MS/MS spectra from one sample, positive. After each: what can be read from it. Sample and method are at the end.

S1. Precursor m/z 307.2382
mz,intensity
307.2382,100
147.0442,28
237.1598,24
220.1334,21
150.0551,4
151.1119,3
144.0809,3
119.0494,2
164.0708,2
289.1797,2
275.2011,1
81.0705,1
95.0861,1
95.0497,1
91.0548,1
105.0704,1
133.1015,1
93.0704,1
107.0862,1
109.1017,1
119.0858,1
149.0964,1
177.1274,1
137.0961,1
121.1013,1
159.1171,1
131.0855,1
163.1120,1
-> Ion formula probably C18H31N2O2+. Observed at 6.4 min.
Assigned peaks: 81.0705: C6H9+ | 95.0497: C6H7O+ | 95.0861: C7H11+ | 119.0494: C8H7O+ (loss of C10H24N2O) | 144.0809: C10H10N+ (loss of C8H21NO2) | 147.0442: C9H7O2+ (loss of C9H24N2) | 150.0551: C8H8NO2+ (loss of C10H23N) | 151.1119: C10H15O+ (loss of C8H16N2O) | 164.0708: C9H10NO2+ (loss of C9H21N) | 220.1334: C13H18NO2+ (loss of C5H13N) | 237.1598: C13H21N2O2+ (loss of C5H10) | 307.2382: precursor

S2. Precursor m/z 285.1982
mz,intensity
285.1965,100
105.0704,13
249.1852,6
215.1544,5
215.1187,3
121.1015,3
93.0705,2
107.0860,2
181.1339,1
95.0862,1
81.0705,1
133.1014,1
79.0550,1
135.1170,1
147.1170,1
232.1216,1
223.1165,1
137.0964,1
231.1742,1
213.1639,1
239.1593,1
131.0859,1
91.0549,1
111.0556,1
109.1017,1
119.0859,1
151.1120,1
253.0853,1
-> Fragments with one fitting formula: 147.1170 C11H15+, 137.0964 C9H13O+, 135.1170 C10H15+, 133.1014 C10H13+, 131.0859 C10H11+, 121.1015 C9H13+, 111.0556 C5H7N2O+, 107.0860 C8H11+, 105.0704 C8H9+, 95.0862 C7H11+, 93.0705 C7H9+, 91.0549 C7H7+, 81.0705 C6H9+, 79.0550 C6H7+. Observed at 6.5 min.

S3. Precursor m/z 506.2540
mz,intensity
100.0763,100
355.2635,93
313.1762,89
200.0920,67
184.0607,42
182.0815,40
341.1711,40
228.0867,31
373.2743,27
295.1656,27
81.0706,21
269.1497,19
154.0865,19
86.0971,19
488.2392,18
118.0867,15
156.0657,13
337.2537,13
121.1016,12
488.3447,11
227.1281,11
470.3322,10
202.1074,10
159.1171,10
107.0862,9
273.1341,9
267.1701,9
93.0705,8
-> Fragments with one fitting formula: 159.1171 C12H15+, 154.0865 C8H12NO2+, 121.1016 C9H13+, 118.0867 C5H12NO2+, 107.0862 C8H11+, 100.0763 C5H10NO+, 93.0705 C7H9+, 86.0971 C5H12N+, 81.0706 C6H9+. Often a marker: 86.0971 (leucine or isoleucine immonium); isomers are possible. Observed at 6.6 min.

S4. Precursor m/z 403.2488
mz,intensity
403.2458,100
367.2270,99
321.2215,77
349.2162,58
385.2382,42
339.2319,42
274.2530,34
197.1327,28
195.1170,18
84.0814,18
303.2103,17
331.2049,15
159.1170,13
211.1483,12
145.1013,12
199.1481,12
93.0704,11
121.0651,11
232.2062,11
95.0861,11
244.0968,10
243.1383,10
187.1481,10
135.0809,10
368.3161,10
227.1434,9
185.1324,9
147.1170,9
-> Losses from the precursor: H2O to 385.2382, 2 H2O to 367.2270, 3 H2O to 349.2162, CH2O2 + H2O to 339.2319. Fragments with one fitting formula: 159.1170 C12H15+, 147.1170 C11H15+, 145.1013 C11H13+, 135.0809 C9H11O+, 121.0651 C8H9O+, 95.0861 C7H11+, 93.0704 C7H9+, 84.0814 C5H10N+. Often a marker: 84.0814 (lysine or pipecolate immonium); isomers are possible. Observed at 6.6 min.

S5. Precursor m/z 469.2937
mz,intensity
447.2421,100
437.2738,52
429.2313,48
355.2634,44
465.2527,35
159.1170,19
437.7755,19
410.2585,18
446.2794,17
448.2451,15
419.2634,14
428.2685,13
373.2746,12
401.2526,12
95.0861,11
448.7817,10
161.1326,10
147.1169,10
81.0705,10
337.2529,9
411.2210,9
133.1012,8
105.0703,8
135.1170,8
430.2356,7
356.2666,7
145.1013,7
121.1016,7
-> Fragments with one fitting formula: 161.1326 C12H17+, 159.1170 C12H15+, 147.1169 C11H15+, 145.1013 C11H13+, 135.1170 C10H15+, 133.1012 C10H13+, 121.1016 C9H13+, 105.0703 C8H9+, 95.0861 C7H11+, 81.0705 C6H9+. Observed at 6.9 min.

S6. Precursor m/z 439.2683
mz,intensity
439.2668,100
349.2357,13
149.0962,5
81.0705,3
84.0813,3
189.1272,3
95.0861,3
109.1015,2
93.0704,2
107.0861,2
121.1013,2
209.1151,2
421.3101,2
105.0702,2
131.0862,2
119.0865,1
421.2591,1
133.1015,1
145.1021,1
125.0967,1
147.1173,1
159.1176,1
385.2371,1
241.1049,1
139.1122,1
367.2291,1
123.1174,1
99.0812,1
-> Losses from the precursor: H2O to 421.2591. Fragments with one fitting formula: 159.1176 C12H15+, 147.1173 C11H15+, 145.1021 C11H13+, 139.1122 C9H15O+, 133.1015 C10H13+, 131.0862 C10H11+, 125.0967 C8H13O+, 123.1174 C9H15+, 121.1013 C9H13+, 119.0865 C9H11+, 109.1015 C8H13+, 107.0861 C8H11+, 105.0702 C8H9+, 99.0812 C6H11O+, 95.0861 C7H11+, 93.0704 C7H9+, 84.0813 C5H10N+, 81.0705 C6H9+. Often a marker: 84.0813 (lysine or pipecolate immonium); isomers are possible. Observed at 7.0 min.

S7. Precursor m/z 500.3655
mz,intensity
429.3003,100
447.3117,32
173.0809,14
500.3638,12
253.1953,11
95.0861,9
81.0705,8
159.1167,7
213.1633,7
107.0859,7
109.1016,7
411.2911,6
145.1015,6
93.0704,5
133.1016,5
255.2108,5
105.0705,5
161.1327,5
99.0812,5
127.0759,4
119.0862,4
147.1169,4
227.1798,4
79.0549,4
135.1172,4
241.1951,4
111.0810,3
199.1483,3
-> Fragments with one fitting formula: 159.1167 C12H15+, 145.1015 C11H13+, 133.1016 C10H13+, 109.1016 C8H13+, 107.0859 C8H11+, 95.0861 C7H11+, 93.0704 C7H9+, 81.0705 C6H9+. Observed at 7.0 min.

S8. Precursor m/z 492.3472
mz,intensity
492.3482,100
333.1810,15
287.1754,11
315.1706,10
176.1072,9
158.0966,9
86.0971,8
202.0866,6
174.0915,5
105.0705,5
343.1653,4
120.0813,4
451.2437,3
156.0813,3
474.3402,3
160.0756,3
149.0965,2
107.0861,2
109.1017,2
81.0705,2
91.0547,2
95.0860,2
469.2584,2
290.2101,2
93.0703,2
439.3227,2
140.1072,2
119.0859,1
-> Fragments with one fitting formula: 158.0966 C11H12N+, 156.0813 C11H10N+, 149.0965 C10H13O+, 140.1072 C8H14NO+, 120.0813 C8H10N+, 119.0859 C9H11+, 109.1017 C8H13+, 107.0861 C8H11+, 105.0705 C8H9+, 95.0860 C7H11+, 93.0703 C7H9+, 91.0547 C7H7+, 86.0971 C5H12N+, 81.0705 C6H9+. Often a marker: 120.0813 (phenylalanine immonium), 86.0971 (leucine or isoleucine immonium); isomers are possible. Observed at 7.2 min.

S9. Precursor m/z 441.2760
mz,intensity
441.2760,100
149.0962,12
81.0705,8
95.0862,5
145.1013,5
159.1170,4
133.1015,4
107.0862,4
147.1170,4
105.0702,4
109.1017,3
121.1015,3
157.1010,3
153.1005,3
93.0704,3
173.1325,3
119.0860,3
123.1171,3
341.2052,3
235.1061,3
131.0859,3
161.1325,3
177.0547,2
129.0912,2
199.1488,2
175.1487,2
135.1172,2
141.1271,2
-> Fragments with one fitting formula: 173.1325 C13H17+, 161.1325 C12H17+, 159.1170 C12H15+, 157.1010 C12H13+, 147.1170 C11H15+, 145.1013 C11H13+, 135.1172 C10H15+, 133.1015 C10H13+, 131.0859 C10H11+, 129.0912 C7H13O2+, 123.1171 C9H15+, 121.1015 C9H13+, 119.0860 C9H11+, 109.1017 C8H13+, 107.0862 C8H11+, 105.0702 C8H9+, 95.0862 C7H11+, 93.0704 C7H9+, 81.0705 C6H9+. Observed at 7.4 min.

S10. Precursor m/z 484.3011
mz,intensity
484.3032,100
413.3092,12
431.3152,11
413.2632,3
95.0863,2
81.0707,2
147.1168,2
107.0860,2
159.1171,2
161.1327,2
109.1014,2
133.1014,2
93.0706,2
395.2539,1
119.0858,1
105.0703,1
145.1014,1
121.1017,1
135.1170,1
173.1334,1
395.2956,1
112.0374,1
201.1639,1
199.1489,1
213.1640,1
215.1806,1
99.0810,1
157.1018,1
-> Ion formula probably C27H43NNaO5+. Another ion of the same compound would help confirm this. Observed at 7.4 min.
Assigned peaks: 81.0707: C6H9+ | 93.0706: C7H9+ | 95.0863: C7H11+ | 99.0810: C6H11O+ | 105.0703: C8H9+ | 107.0860: C8H11+ | 109.1014: C8H13+ | 112.0374: C3H7NNaO2+ | 119.0858: C9H11+ | 121.1017: C9H13+ | 133.1014: C10H13+ | 135.1170: C10H15+ | 145.1014: C11H13+ | 147.1168: C11H15+ | 157.1018: C12H13+ | 159.1171: C12H15+ | 161.1327: C12H17+ | 173.1334: C13H17+ | 199.1489: C15H19+ | 201.1639: C15H21+ | 213.1640: C16H21+ | 215.1806: C16H23+ | 395.2956: C27H39O2+ (loss of H4NNaO3) | 431.3152: C27H43O4+ (loss of NNaO) | 484.3032: precursor

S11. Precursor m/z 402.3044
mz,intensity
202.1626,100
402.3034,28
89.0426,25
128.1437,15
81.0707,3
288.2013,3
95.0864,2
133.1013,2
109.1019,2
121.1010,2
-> Ranked ion formulas (unconfirmed): C22H44NO3S+ (88% of fragment height). Top candidate: [M+H]+ of C22H43NO3S. Under C22H44NO3S+: peaks explained: 202.1626 C11H24NS+, 128.1437 C8H18N+, 89.0426 C4H9S+. Observed at 7.5 min.

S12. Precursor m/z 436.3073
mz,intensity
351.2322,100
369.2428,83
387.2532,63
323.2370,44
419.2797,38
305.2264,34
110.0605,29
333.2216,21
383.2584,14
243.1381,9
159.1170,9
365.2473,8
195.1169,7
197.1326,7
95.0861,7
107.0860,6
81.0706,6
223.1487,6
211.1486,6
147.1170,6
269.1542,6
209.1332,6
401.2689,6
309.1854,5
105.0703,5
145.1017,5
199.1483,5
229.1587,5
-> Ion formula probably C25H42NO5+. Observed at 7.6 min.
Assigned peaks: 81.0706: C6H9+ | 95.0861: C7H11+ | 105.0703: C8H9+ | 107.0860: C8H11+ | 145.1017: C11H13+ | 147.1170: C11H15+ | 159.1170: C12H15+ | 195.1169: C15H15+ | 197.1326: C15H17+ | 199.1483: C15H19+ | 209.1332: C16H17+ | 211.1486: C16H19+ | 223.1487: C17H19+ | 229.1587: C16H21O+ | 305.2264: C23H29+ (loss of C2H13NO5) | 323.2370: C23H31O+ (loss of C2H11NO4) | 333.2216: C24H29O+ (loss of CH13NO4) | 351.2322: C24H31O2+ (loss of CH11NO3) | 365.2473: C25H33O2+ (loss of H9NO3) | 369.2428: C24H33O3+ (loss of CH9NO2) | 383.2584: C25H35O3+ (loss of 2 H2O + NH3) | 387.2532: C24H35O4+ (loss of CH7NO) | 401.2689: C25H37O4+ (loss of H2O + NH3) | 419.2797: C25H39O5+ (loss of NH3)

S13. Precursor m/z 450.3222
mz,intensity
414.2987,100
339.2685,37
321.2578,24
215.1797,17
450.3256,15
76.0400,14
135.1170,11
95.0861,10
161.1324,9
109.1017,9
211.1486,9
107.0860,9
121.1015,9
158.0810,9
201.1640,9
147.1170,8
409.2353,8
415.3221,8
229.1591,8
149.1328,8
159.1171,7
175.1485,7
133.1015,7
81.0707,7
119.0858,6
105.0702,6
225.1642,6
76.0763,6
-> Composition C26H44NO5+; not identified further. Class: Steroids and steroid derivatives. Observed at 7.6 min.
Assigned peaks: 76.0400: C2H6NO2+ | 76.0763: C3H10NO+ | 81.0707: C6H9+ | 95.0861: C7H11+ | 105.0702: C8H9+ | 107.0860: C8H11+ | 109.1017: C8H13+ | 119.0858: C9H11+ | 121.1015: C9H13+ | 133.1015: C10H13+ | 135.1170: C10H15+ | 147.1170: C11H15+ | 149.1328: C11H17+ | 158.0810: C7H12NO3+ | 159.1171: C12H15+ | 161.1324: C12H17+ | 175.1485: C13H19+ | 201.1640: C15H21+ | 211.1486: C16H19+ | 215.1797: C16H23+ | 225.1642: C17H21+ | 229.1591: C16H21O+ | 321.2578: C24H33+ (loss of C2H11NO5) | 339.2685: C24H35O+ (loss of C2H9NO4) | 450.3256: precursor

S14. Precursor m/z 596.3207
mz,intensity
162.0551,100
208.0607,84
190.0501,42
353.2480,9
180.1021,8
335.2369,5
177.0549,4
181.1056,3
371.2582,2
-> Ranked ion formulas (unconfirmed): C34H46NO8+ (92% of fragment height); C32H47NNaO8+ (94% of fragment height). Observed at 7.8 min.

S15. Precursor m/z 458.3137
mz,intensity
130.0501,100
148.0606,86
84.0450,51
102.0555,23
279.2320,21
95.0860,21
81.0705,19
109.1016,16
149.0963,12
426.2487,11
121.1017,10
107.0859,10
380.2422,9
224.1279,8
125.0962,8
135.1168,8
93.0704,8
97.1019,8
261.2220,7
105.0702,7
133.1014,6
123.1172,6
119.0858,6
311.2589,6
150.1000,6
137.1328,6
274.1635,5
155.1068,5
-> Fragments with one fitting formula: 149.0963 C10H13O+, 137.1328 C10H17+, 135.1168 C10H15+, 133.1014 C10H13+, 130.0501 C5H8NO3+, 123.1172 C9H15+, 121.1017 C9H13+, 119.0858 C9H11+, 109.1016 C8H13+, 107.0859 C8H11+, 105.0702 C8H9+, 102.0555 C4H8NO2+, 97.1019 C7H13+, 95.0860 C7H11+, 93.0704 C7H9+, 84.0450 C4H6NO+, 81.0705 C6H9+. Often a marker: 84.0450 (glutamate or glutamine fragment); isomers are possible. Observed at 7.8 min.

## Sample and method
Organism or sample type: Mus musculus
Acquired on: Q Exactive
Preparation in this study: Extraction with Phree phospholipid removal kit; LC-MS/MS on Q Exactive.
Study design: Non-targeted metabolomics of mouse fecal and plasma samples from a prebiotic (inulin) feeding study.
Extract: Phree phospholipid removal kit
Treatment: inulin prebiotic
Material: feces
Project: Plasma and Fecal Samples
Accession: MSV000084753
